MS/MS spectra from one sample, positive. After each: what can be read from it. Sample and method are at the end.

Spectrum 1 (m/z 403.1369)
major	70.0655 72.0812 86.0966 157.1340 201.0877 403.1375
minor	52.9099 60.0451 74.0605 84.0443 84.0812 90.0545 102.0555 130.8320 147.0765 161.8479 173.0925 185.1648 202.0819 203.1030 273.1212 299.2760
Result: Small ions: 157.1340 C8H17N2O+, 147.0765 C5H11N2O3+, 102.0555 C4H8NO2+, 90.0545 C3H8NO2+, 86.0966 C5H12N+, 84.0812 C5H10N+, 84.0443 C4H6NO+, 74.0605 C3H8NO+, 72.0812 C4H10N+, 70.0655 C4H8N+, 60.0451 C2H6NO+. It comes off at 59 s.

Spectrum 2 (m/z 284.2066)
major	70.0655 84.0810 89.0600 [C4H9O2+] 120.0809 133.0861 [C6H13O3+] 239.1488 [C10H23O6+ (loss of C2H7N)]
minor	55.0548 [C4H7+] 57.0703 [C4H9+] 60.0449 71.0858 [C5H11+] 72.0812 81.0697 [C6H9+] 83.0606 84.0446 86.0966 92.1159 110.0713 121.0644 [C8H9O+] 129.1024 151.0975 [C6H15O4+] 173.1305 183.1144 210.0535 239.0831 239.9974 240.1528
Result: The ion is C12H30NO6+. This scan alone may not settle the call. It comes off at 60 s.

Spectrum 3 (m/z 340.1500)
major	60.0449 [C2H6NO+] 70.0655 [C4H8N+] 86.0965 [C5H12N+] 102.0549 [C4H8NO2+] 120.0808 [C8H10N+] 129.0657 [C5H9N2O2+] 147.0765 [C5H11N2O3+] 166.0865 [C9H12NO2+] 175.0714 [C6H11N2O4+] 253.1180 [C12H17N2O4+ (loss of C3H5NO2)]
minor	72.0810 [C4H10N+] 74.0600 [C3H8NO+] 78.9733 84.0446 [C4H6NO+] 84.0809 [C5H10N+] 96.0671 101.0709 [C4H9N2O+] 121.0844 129.1022 [C6H13N2O+] 136.0754 [C8H10NO+] 167.0899 291.9457 322.1380
Result: [M+H]+ of C15H21N3O6; a weak lead is Ser-Ser-Phe, NC(CO)C(=O)NC(CO)C(=O)NC(Cc1ccccc1)C(=O)O or something close to it. Likely class: Polypeptides. It comes off at 60 s.
Candidates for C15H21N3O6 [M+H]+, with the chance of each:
- 0.61 Ser-Ser-Phe, NC(CO)C(=O)NC(CO)C(=O)NC(Cc1ccccc1)C(=O)O
- 0.39 none of these

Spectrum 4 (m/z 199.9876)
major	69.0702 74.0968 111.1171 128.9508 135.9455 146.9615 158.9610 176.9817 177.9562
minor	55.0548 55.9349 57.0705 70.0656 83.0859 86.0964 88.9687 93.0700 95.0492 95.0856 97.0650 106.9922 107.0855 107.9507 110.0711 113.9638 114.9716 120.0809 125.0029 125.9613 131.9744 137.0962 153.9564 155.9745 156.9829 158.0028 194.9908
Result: Reads as inorganic or metal-containing ion. It comes off at 60 s.

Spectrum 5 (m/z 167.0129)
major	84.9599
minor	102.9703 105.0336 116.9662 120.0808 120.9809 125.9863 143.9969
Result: Probably not a sample metabolite as such: calcium adduct ion, CaC5H7N2O2+. It comes off at 61 s.

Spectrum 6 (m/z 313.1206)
major	56.0500 [C3H6N+] 104.0529 [C4H10NS+] 136.0759 [C8H10NO+]
minor	61.0111 [C2H5S+] 70.0655 [C4H8N+] 72.0811 [C4H10N+] 84.0810 [C5H10N+] 86.0968 [C5H12N+] 91.0544 101.0597 105.0566 110.0714 116.0707 [C5H10NO2+] 118.0862 [C5H12NO2+] 123.0442 129.1024 137.0791 156.0774 165.0548 [C9H9O3+] 171.1492 182.0811 [C9H12NO3+] 195.0650 [C10H11O4+] 265.1182 282.1430 288.9280 313.1228 [C14H21N2O4S+ (precursor)]
Result: [M+H]+ of C14H20N2O4S; probably Methionyl-tyrosine, CSCCC(N)C(=O)NC(Cc1ccc(O)cc1)C(=O)O or a near isomer. Likely class: Carboxylic acids and derivatives. It comes off at 61 s.
Candidates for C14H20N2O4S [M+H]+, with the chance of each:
- 0.73 Methionyl-tyrosine, CSCCC(N)C(=O)NC(Cc1ccc(O)cc1)C(=O)O
- 0.03 Tyr-Met, CSCCC(NC(=O)C(N)Cc1ccc(O)cc1)C(=O)O
- 0.24 none of these

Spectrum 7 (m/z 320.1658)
major	72.0811 [C4H10N+] 86.0965 [C5H12N+] 143.1180 [C7H15N2O+] 150.0583 [C5H12NO2S+] 161.0922 [C6H13N2O3+] 171.1128 [C8H15N2O2+] 189.0868 [C7H13N2O4+]
minor	56.0500 60.0449 [C2H6NO+] 70.0655 [C4H8N+] 74.0604 [C3H8NO+] 84.0445 84.0809 [C5H10N+] 98.0602 104.0530 [C4H10NS+] 110.0713 115.0868 116.0709 [C5H10NO2+] 120.0814 129.1024 130.0861 132.1018 [C6H14NO2+] 133.0316 [C5H9O2S+] 143.0819 [C6H11N2O2+] 144.1212 145.0606 147.1122 172.1164 173.1289 [C8H17N2O2+] 201.1238 219.1343 [C9H19N2O4+] 221.0951 [C8H17N2O3S+ (loss of C5H9NO)] 224.0602 239.0589 258.1444 [C11H20N3O4+ (loss of C2H6S)]
Result: Tentative composition C13H26N3O4S+. This scan alone may not settle the call. It comes off at 63 s.

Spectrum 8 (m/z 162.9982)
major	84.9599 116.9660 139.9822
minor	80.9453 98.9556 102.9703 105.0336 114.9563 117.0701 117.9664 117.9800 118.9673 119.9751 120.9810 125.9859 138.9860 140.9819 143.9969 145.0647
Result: Reads as inorganic or metal-containing ion. It comes off at 63 s.

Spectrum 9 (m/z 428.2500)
major	70.0655 [C4H8N+] 72.0813 [C4H10N+] 86.0965 [C5H12N+] 147.0764 [C5H11N2O3+] 149.0598 [C9H9O2+] 215.1393 [C10H19N2O3+] 244.1294 [C10H18N3O4+]
minor	56.9552 58.0500 60.0450 [C2H6NO+] 84.0811 [C5H10N+] 129.1026 [C6H13N2O+] 137.0598 143.0817 [C6H11N2O2+] 157.1335 [C8H17N2O+] 163.0757 [C10H11O2+] 173.0919 187.1078 [C8H15N2O3+] 189.0910 [C12H13O2+] 203.1271 [C10H19O4+] 216.1439 227.1031 [C10H15N2O4+] 245.1325 299.1267 [C16H17N3O3+•] 350.7782 415.4975
Result: Tentative composition C19H34N5O6+. This spectrum alone may not be enough to confirm it. It comes off at 64 s.

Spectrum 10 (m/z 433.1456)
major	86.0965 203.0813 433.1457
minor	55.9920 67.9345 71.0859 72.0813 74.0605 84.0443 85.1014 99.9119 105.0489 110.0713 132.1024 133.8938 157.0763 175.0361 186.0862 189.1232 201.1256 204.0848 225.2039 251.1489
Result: Small ions: 157.0763 C10H9N2+, 132.1024 C6H14NO2+, 86.0965 C5H12N+, 85.1014 C6H13+, 74.0605 C3H8NO+, 72.0813 C4H10N+, 71.0859 C5H11+. It comes off at 64 s.

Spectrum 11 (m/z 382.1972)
major	173.1287 [C8H17N2O2+] 201.1237 [C9H17N2O3+]
minor	56.0500 60.0449 [C2H6NO+] 65.9943 70.0656 72.0813 [C4H10N+] 74.0603 [C3H8NO+] 84.0446 84.0811 [C5H10N+] 86.0965 [C5H12N+] 101.0712 [C4H9N2O+] 102.0551 105.0660 [C3H9N2O2+] 110.0712 120.0811 [C8H10N+] 128.1070 129.1025 [C6H13N2O+] 136.0761 174.1034 174.1320 181.0606 182.0813 [C9H12NO3+] 215.2090 216.0980 [C8H14N3O4+] 243.8192 276.0313 327.1977
Result: [M+H]+ of C18H27N3O6; a weak lead is Thr-Val-Tyr, CC(C)C(NC(=O)C(N)C(C)O)C(=O)NC(Cc1ccc(O)cc1)C(=O)O or something close to it. It comes off at 64 s.
Candidates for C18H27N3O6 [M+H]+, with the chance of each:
- 0.20 Thr-Val-Tyr, CC(C)C(NC(=O)C(N)C(C)O)C(=O)NC(Cc1ccc(O)cc1)C(=O)O
- 0.05 Val-Thr-Tyr, CC(C)C(N)C(=O)NC(C(=O)NC(Cc1ccc(O)cc1)C(=O)O)C(C)O
- 0.05 Ser-Ile-Tyr, CCC(C)C(NC(=O)C(N)CO)C(=O)NC(Cc1ccc(O)cc1)C(=O)O
- 0.70 none of these

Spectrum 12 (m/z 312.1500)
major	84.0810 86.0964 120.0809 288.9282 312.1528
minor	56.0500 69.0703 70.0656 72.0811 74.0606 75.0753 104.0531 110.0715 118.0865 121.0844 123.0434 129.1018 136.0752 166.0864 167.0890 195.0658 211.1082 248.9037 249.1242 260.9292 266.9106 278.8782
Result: Small ions: 120.0809 C8H10N+, 86.0964 C5H12N+, 84.0810 C5H10N+, 74.0606 C3H8NO+, 72.0811 C4H10N+, 70.0656 C4H8N+, 69.0703 C5H9+, 56.0500 C3H6N+. It comes off at 65 s.

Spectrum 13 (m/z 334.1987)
major	74.0603 [C3H8NO+] 86.0966 [C5H12N+] 112.0757 [C6H10NO+] 130.0863 [C6H12NO2+] 157.0974 [C7H13N2O2+] 175.1079 [C7H15N2O3+] 203.1026 [C8H15N2O4+] 233.1497 [C10H21N2O4+] 272.1602 [C12H22N3O4+ (loss of C2H6O2)]
minor	56.0500 [C3H6N+] 58.0657 70.0656 [C4H8N+] 84.0446 [C4H6NO+] 84.0809 86.0602 [C4H8NO+] 131.0898 132.1018 [C6H14NO2+] 140.0701 141.0657 [C6H9N2O2+] 158.1009 158.1174 159.0764 [C6H11N2O3+] 169.1337 175.0870 [C10H11N2O+] 176.1112 185.0926 [C8H13N2O3+] 187.1439 [C9H19N2O2+] 197.1284 [C10H17N2O2+] 204.1064 215.1397 [C10H19N2O3+] 221.0921 [C11H13N2O3+] 234.1525 243.1349 [C11H19N2O4+ (loss of C3H9NO2)] 273.1642 316.1875 [C14H26N3O5+ (loss of H2O)]
Result: [M+H]+ of C14H27N3O6; a weak lead is Thr-Thr-Leu, CC(C)CC(NC(=O)C(NC(=O)C(N)C(C)O)C(C)O)C(=O)O or something close to it. Likely class: Polypeptides. It comes off at 66 s.
Candidates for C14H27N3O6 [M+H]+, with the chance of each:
- 0.15 Thr-Thr-Leu, CC(C)CC(NC(=O)C(NC(=O)C(N)C(C)O)C(C)O)C(=O)O
- 0.11 Thr-Thr-Ile, CCC(C)C(NC(=O)C(NC(=O)C(N)C(C)O)C(C)O)C(=O)O
- 0.74 none of these

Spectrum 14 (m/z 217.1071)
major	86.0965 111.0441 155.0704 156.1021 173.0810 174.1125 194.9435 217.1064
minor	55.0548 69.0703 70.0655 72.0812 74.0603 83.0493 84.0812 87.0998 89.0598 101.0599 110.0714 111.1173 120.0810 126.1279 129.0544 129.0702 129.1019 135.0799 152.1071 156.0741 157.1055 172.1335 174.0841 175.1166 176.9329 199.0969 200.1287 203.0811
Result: Small ions: 120.0810 C8H10N+, 89.0598 C4H9O2+, 86.0965 C5H12N+, 84.0812 C5H10N+, 69.0703 C5H9+, 55.0548 C4H7+. It comes off at 66 s.

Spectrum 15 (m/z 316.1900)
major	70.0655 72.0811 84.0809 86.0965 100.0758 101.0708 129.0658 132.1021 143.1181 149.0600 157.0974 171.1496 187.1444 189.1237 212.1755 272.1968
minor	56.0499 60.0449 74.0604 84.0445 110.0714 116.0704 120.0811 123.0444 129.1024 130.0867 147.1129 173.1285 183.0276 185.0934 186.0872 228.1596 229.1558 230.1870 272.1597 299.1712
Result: Small ions: 130.0867 C6H12NO2+, 120.0811 C8H10N+, 116.0704 C5H10NO2+, 101.0708 C4H9N2O+, 86.0965 C5H12N+, 84.0809 C5H10N+, 84.0445 C4H6NO+, 74.0604 C3H8NO+, 72.0811 C4H10N+, 70.0655 C4H8N+, 60.0449 C2H6NO+, 56.0499 C3H6N+. It comes off at 66 s.

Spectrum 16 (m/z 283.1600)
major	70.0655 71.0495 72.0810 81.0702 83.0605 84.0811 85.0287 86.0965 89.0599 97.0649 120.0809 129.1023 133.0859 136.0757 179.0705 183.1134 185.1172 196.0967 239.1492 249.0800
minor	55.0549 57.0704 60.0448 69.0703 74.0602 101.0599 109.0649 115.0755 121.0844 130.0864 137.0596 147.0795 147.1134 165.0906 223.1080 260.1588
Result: Small ions: 120.0809 C8H10N+, 86.0965 C5H12N+, 84.0811 C5H10N+, 83.0605 C4H7N2+, 81.0702 C6H9+, 74.0602 C3H8NO+, 72.0810 C4H10N+, 71.0495 C4H7O+, 70.0655 C4H8N+, 69.0703 C5H9+, 60.0448 C2H6NO+, 57.0704 C4H9+, 55.0549 C4H7+. It comes off at 67 s.

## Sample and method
Organism or sample type: Rattus norvegicus
MS platform: Q Exactive
Study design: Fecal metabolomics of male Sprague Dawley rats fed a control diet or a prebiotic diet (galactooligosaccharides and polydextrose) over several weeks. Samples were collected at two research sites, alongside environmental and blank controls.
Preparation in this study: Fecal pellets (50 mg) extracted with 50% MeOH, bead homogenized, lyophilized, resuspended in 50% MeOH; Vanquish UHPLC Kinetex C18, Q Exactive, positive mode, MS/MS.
Sample: material: feces
Dataset: ONR RatStudy
Keywords: Sleep Deprivation
